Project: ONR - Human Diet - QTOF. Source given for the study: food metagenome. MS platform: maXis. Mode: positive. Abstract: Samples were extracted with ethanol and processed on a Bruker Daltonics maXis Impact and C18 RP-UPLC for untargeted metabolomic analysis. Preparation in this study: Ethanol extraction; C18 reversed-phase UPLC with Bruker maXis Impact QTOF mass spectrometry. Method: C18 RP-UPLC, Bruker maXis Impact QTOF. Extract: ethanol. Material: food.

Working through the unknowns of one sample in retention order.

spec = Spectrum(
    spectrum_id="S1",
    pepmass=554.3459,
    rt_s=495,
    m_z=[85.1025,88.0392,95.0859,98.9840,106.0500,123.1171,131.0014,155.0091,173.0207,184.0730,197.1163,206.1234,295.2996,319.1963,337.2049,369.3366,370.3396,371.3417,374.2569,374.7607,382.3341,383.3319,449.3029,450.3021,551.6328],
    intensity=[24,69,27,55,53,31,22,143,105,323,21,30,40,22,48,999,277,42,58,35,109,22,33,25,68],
    ann=["","C3H6NO2+","","H4O4P+","C3H8NO3+","","","","C3H10O6P+","C5H15NO4P+","","","C20H39O+","","","C23H45O3+","","","","","","","","",""]
)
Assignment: Probably LPS 20:0, C26H52NO9P, as [M+H]+.

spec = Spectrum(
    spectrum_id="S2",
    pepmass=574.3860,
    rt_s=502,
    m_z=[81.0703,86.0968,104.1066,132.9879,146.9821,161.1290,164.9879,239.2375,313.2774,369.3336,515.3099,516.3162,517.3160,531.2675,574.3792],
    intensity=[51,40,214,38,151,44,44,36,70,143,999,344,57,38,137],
    ann=["C6H9+","","C5H14NO+","","C2H5NaO4P+","","","","","","C25H49NaO7P+ (loss of C3H9N)","","","","precursor"]
)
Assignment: C28H58NNaO7P+; most likely C28H58NO7P as [M+Na]+. No structure assigned. Class: Glycerophospholipids.

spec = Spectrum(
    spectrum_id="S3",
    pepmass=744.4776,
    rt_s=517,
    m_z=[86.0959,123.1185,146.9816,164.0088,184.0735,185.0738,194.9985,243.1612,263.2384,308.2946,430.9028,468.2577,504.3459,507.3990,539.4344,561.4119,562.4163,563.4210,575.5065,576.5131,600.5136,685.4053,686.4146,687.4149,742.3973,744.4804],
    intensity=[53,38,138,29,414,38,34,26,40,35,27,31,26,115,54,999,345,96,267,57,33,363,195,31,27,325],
    ann=["C5H12N+","","C2H5NaO4P+","","","","","","","","","","","","","C32H58NaO6+","","","","C33H71NO4P+","","C34H63NaO10P+ (loss of C3H9N)","","","","precursor"]
)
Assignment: Probably PS 31:0, C37H72NO10P, as [M+Na]+. This ion alone may not settle the call.
